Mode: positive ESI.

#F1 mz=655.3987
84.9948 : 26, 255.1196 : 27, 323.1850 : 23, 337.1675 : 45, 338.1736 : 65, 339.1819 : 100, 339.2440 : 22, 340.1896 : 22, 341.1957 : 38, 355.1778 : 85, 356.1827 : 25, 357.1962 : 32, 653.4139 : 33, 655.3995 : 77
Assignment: Best ion formula, uncertain: C40H56NaO6+. This spectrum alone may not be enough to confirm it. RT = 511 s

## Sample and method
Organism or sample type: Sarcophyton glaucum
Instrument: maXis
Sample: material: soft coral tissue, dried; latitude and longitude as deposited: 7.54 N, 134.47 E; method: C18 reverse phase, ESI positive, maXis; genotype: clade D; extract: dichloromethane-methanol (1:1)
Project: Sarcophyton coral samples from Palau
Keywords: coral
